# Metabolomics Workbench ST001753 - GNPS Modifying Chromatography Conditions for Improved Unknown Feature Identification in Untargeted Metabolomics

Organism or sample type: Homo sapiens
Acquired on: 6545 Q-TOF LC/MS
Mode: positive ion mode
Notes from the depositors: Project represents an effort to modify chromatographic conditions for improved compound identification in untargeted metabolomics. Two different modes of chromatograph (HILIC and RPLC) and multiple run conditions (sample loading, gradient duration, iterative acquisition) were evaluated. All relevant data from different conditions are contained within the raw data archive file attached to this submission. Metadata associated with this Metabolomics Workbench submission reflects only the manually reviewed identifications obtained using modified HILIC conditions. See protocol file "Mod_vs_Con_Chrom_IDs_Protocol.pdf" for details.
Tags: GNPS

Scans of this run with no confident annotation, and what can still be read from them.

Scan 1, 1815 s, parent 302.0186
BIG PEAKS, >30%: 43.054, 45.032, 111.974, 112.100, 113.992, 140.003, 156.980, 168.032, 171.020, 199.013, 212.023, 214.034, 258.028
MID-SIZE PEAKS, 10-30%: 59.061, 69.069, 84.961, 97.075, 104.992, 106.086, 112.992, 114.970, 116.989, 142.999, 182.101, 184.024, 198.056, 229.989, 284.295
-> Losses from the precursor: CO2 to 258.028. By mass alone: 97.075 C5H9N2+, 69.069 C5H9+, 59.061 C2H7N2+, 43.054 C3H7+.

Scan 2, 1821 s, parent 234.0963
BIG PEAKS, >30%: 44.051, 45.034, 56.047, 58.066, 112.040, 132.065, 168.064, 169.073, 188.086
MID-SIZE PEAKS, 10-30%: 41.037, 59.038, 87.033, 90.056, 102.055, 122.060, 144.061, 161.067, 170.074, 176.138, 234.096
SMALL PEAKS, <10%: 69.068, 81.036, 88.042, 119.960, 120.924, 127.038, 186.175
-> Composition C9H16NO6+; not identified further. This scan alone may not settle the call.

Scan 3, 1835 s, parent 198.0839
BIG PEAKS, >30%: 55.054 [C4H7+], 69.068, 70.064 [C4H8N+], 83.084, 84.080 [C5H10N+], 100.110, 138.053 [C5H9NNaO2+ (loss of CH4N2O)], 153.059, 155.079 [C5H12N2NaO2+ (loss of HNCO)]
MID-SIZE PEAKS, 10-30%: 153.083
SMALL PEAKS, <10%: 181.057
-> Likely formula C6H13N3O3 ([M+Na]+, ion C6H13N3NaO3+). Likely class: Carboxylic acids and derivatives.
Chance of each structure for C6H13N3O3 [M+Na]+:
- Citrulline, NC(=O)NCCCC(N)C(=O)O (12%)
- other (88%)

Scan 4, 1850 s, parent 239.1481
BIG PEAKS, >30%: 45.034 [C2H5O+]
MID-SIZE PEAKS, 10-30%: 43.018 [C2H3O+], 89.059 [C4H9O2+]
SMALL PEAKS, <10%: 93.071
-> [M+H]+ of C10H22O6; a weak lead is pentaethylene glycol, OCCOCCOCCOCCOCCO or something close to it.
Chance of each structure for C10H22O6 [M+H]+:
- pentaethylene glycol, OCCOCCOCCOCCOCCO (26%)
- other (74%)

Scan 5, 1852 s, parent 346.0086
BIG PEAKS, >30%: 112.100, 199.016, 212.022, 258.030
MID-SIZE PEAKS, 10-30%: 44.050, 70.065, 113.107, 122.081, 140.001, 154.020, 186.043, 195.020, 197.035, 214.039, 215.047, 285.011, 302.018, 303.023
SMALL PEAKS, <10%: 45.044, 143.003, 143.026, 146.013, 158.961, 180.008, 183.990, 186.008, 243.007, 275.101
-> Losses from the precursor: CO2 to 302.018. By mass alone: 122.081 C4H12NO3+, 113.107 C6H13N2+, 70.065 C4H8N+, 44.050 C2H6N+.

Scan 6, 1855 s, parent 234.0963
BIG PEAKS, >30%: 59.038, 68.050 [C4H6N+], 69.034 [C4H5O+], 73.054, 74.059 [C3H8NO+], 97.028 [C5H5O2+], 102.055 [C4H8NO2+], 114.091 [C6H12NO+], 170.085, 188.091 [C8H14NO4+ (loss of CH2O2)], 214.117, 216.080
MID-SIZE PEAKS, 10-30%: 43.018 [C2H3O+], 45.033 [C2H5O+], 86.060 [C4H8NO+], 90.053, 143.055, 144.042, 152.067
SMALL PEAKS, <10%: 73.087, 85.046, 88.038 [C3H6NO2+], 168.066 [C8H10NO3+ (loss of CH6O3)]
-> Likely formula C9H15NO6 ([M+H]+, ion C9H16NO6+). Likely class: Carboxylic acids and derivatives.

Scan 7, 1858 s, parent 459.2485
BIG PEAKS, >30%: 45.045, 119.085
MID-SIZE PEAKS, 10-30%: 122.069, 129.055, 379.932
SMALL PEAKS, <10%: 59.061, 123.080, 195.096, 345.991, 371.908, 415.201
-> By mass alone: 129.055 C6H9O3+, 119.085 C9H11+, 59.061 C2H7N2+. Formula candidates: C25H35N2O6+ 0.19.

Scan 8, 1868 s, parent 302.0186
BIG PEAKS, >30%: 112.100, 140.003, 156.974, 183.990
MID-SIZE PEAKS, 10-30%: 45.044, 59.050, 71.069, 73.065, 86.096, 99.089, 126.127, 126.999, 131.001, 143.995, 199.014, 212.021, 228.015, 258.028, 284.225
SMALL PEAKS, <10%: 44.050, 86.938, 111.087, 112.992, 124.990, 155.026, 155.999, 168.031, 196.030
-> Losses from the precursor: CO2 to 258.028. By mass alone: 86.096 C5H12N+, 73.065 C4H9O+, 59.050 C3H7O+, 44.050 C2H6N+.

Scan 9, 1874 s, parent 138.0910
BIG PEAKS, >30%: 67.055 [C5H7+ (loss of C3H5NO)], 95.072, 121.087, 138.091 [C8H12NO+ (precursor)]
MID-SIZE PEAKS, 10-30%: 77.037 [C6H5+ (loss of C2H7NO)], 91.053 [C7H7+ (loss of CH5NO)], 96.043 [C5H6NO+ (loss of C3H6)], 96.082, 106.067, 110.095 [C7H12N+ (loss of CO)], 120.083
SMALL PEAKS, <10%: 67.072, 96.111
-> Likely formula C8H11NO ([M+H]+, ion C8H12NO+).
Chance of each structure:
- 2,4,6-Trimethylpyridine 1-oxide, Cc1cc(C)[n+]([O-])c(C)c1 as [M+H]+ (24%)
- 1-hydroxy-2,4,5-trimethylpyridin-1-ium, Cc1cc(C)[n+](O)cc1C as [M]+ (13%)
- 1-hydroxy-2,3,6-trimethylpyridin-1-ium, Cc1ccc(C)[n+](O)c1C as [M]+ (9%)
- 1-hydroxy-2,3,4-trimethylpyridin-1-ium, Cc1cc[n+](O)c(C)c1C as [M]+ (7%)
- 2,3,5-trimethyl-1-oxidopyridin-1-ium, Cc1cc(C)c(C)[n+]([O-])c1 as [M+H]+ (4%)
- other (43%)

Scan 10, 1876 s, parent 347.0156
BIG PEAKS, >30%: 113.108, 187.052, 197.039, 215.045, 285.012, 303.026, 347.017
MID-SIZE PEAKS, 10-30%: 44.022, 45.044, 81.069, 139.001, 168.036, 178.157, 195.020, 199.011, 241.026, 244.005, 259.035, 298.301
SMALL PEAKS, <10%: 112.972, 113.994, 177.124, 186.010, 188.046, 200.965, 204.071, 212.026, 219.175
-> Losses from the precursor: CO2 to 303.026. By mass alone: 113.108 C6H13N2+, 81.069 C6H9+.

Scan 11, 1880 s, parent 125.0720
BIG PEAKS, >30%: 41.038 [C3H5+ (loss of C3H4N2O)], 42.034 [C2H4N+ (loss of C4H5NO)], 125.069
MID-SIZE PEAKS, 10-30%: 44.013 [CH2NO+ (loss of C5H7N)], 55.056, 77.038, 84.044 [C4H6NO+ (loss of C2H3N)]
SMALL PEAKS, <10%: 83.060, 107.062
-> Likely formula C6H8N2O ([M+H]+, ion C6H9N2O+).
Chance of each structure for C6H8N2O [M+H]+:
- 2,4-dimethyl-1H-pyrimidin-6-one, Cc1cc(=O)[nH]c(C)n1 (14%)
- 2,5-dimethyl-5H-pyrimidin-4-one, CC1=NC(=O)C(C)C=N1 (9%)
- 5-methyl-7,7a-dihydroimidazo[5,1-b][1,3]oxazole, CC1=NCC2OC=CN12 (6%)
- 7-methyl-1,4-dihydro-1,4-diazepin-5-one, CC1=CC(=O)NC=CN1 (5%)
- other (66%)

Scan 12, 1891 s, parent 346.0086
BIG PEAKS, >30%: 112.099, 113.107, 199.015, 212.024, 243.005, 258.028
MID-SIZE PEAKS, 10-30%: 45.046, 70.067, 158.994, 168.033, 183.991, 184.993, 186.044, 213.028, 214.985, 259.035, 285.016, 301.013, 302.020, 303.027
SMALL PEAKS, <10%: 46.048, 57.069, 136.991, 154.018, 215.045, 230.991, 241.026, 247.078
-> Losses from the precursor: CO2 to 302.020. By mass alone: 113.107 C6H13N2+, 57.069 C4H9+.

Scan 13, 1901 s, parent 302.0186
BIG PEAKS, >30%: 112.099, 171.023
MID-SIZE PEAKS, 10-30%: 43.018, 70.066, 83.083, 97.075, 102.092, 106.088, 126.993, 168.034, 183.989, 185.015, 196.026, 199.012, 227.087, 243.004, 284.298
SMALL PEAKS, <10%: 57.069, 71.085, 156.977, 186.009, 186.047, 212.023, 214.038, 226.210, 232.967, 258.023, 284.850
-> By mass alone: 71.085 C5H11+, 43.018 C2H3O+.

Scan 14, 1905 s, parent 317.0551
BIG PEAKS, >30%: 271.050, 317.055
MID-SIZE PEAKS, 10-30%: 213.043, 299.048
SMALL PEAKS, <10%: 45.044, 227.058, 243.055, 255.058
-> Losses from the precursor: CH2O2 to 271.050. Formula candidates: C13H14N2NaO4S+ 0.10.

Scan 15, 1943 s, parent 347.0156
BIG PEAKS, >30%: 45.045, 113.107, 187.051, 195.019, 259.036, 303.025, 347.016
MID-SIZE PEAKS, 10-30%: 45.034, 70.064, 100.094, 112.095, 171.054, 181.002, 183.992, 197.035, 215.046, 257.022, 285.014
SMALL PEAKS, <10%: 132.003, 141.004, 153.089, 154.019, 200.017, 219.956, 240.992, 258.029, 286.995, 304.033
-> Losses from the precursor: CO2 to 303.025. By mass alone: 113.107 C6H13N2+, 70.064 C4H8N+, 45.034 C2H5O+.

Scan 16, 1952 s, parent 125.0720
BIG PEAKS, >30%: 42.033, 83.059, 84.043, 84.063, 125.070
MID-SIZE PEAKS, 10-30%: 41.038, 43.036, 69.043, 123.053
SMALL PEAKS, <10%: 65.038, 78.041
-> By mass alone: 65.038 C5H5+, 42.033 C2H4N+.

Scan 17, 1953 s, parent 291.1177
BIG PEAKS, >30%: 81.032, 84.043 [C4H6NO+], 97.028 [C5H5O2+], 130.049 [C5H8NO3+], 192.070, 208.059, 225.088, 243.250
MID-SIZE PEAKS, 10-30%: 41.039 [C3H5+], 57.070 [C4H9+], 69.033 [C4H5O+], 86.062, 97.063, 109.101 [C8H13+], 110.058, 131.062, 136.071, 138.055 [C7H8NO2+], 142.049, 143.055, 147.072, 158.065, 161.068, 163.083, 191.078, 200.104, 228.078, 237.087 [C11H13N2O4+ (loss of 3 H2O)]
-> Ion formula probably C11H19N2O7+.

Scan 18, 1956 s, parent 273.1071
BIG PEAKS, >30%: 45.046, 72.045 [C3H6NO+], 81.033 [C5H5O+], 84.043, 97.028 [C5H5O2+], 98.058, 99.043, 112.036, 114.055 [C5H8NO2+], 120.042, 130.050 [C5H8NO3+], 136.077, 138.053, 142.049 [C6H8NO3+], 157.057, 162.053, 176.069, 208.059 [C10H10NO4+ (loss of CH7NO2)], 209.090
MID-SIZE PEAKS, 10-30%: 43.017 [C2H3O+], 68.049 [C4H6N+], 83.047, 146.058, 164.066, 194.078, 207.067, 227.102 [C10H15N2O4+ (loss of CH2O2)], 255.120
-> Ion formula probably C11H17N2O6+.

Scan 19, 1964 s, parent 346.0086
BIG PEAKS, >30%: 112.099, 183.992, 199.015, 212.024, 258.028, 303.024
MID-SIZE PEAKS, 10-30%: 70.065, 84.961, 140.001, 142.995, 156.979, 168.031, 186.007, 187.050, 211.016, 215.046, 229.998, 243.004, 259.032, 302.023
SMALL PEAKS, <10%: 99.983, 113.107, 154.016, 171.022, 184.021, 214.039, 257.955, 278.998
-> By mass alone: 113.107 C6H13N2+, 70.065 C4H8N+.
